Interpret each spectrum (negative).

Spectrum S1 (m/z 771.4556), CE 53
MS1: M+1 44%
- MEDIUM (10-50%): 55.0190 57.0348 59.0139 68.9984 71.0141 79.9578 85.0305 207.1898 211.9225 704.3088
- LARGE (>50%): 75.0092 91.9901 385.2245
The ion at 385.2245 would be the monomer if this is a proton-bound dimer. By mass alone: 75.0092 C2H3O3-, 71.0141 C3H3O2-, 59.0139 C2H3O2-, 57.0348 C3H5O-, 55.0190 C3H3O-. Formula: undetermined. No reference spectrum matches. It comes off at 1.6 min.

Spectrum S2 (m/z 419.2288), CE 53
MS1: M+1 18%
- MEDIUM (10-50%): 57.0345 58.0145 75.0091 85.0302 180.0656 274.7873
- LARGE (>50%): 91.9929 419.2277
By mass alone: 75.0091 C2H3O3-, 57.0345 C3H5O-. Formula: undetermined. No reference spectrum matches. It comes off at 2.8 min.

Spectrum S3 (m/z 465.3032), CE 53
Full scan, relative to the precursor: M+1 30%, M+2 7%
- MEDIUM (10-50%): 79.9577 465.3051 [C27H45O4S- precursor]
- LARGE (>50%): 96.9611 [HO4S-]
[M-H]- of C27H46O4S; probably cholesterol sulfate, CC(C)CCCC(C)C1CCC2C3CC=C4CC(OS(=O)(=O)O)CCC4(C)C3CCC12C or a near isomer. A better scan would help confirm this. It comes off at 0.8 min.
Ranked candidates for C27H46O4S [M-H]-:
  cholesterol sulfate, CC(C)CCCC(C)C1CCC2C3CC=C4CC(OS(=O)(=O)O)CCC4(C)C3CCC12C, p=0.38
  5a-cholest-7-en-3b-ol sulfate, CC(C)CCCC(C)C1CCC2C3=CCC4CC(OS(=O)(=O)O)CCC4(C)C3CCC21C, p=0.11
  other, p=0.51

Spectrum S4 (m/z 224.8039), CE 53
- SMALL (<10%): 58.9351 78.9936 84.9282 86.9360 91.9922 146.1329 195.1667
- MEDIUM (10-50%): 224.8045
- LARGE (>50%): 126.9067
Likely inorganic or metal-containing ion. It comes off at 3.3 min.

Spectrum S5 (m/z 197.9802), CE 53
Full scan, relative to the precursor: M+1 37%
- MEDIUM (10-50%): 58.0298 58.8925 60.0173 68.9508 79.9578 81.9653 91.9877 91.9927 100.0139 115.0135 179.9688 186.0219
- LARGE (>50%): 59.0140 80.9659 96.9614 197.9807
Precursor loses H2O to 179.9688. By mass alone: 59.0140 C2H3O2-, 58.0298 C2H4NO-. Formula: undetermined. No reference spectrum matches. It comes off at 3.2 min.

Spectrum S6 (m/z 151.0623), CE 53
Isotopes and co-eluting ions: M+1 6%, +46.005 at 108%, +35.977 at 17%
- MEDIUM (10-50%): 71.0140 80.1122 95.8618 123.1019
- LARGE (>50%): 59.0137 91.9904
By mass alone: 59.0137 C2H3O2-. Formula: undetermined. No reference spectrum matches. It comes off at 7.3 min.

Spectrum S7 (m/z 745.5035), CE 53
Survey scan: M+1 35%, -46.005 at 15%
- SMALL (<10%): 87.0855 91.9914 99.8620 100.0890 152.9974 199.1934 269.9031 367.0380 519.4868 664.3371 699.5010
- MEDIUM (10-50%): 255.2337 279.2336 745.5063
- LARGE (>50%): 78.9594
Formula candidates: C41H70N4O6P- 0.11. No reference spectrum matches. It comes off at 4.5 min.

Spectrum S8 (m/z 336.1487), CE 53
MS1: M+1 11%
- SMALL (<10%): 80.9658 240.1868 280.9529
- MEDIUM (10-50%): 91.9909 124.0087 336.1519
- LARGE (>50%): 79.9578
Formula candidates: C14H26NO6S- 0.11. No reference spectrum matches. It comes off at 2.9 min.

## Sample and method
Sample origin: Mus musculus
MS platform: Thermo Q Exactive Orbitrap
Preparation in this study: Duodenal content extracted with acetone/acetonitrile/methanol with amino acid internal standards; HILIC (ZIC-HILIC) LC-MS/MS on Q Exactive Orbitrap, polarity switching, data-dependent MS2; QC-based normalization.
Sample: treatment: intracerebroventricular leptin; time: 4 h after injection; dose: 3 µg per mouse; material: duodenum intestinal content; treatment group: Leptin
Data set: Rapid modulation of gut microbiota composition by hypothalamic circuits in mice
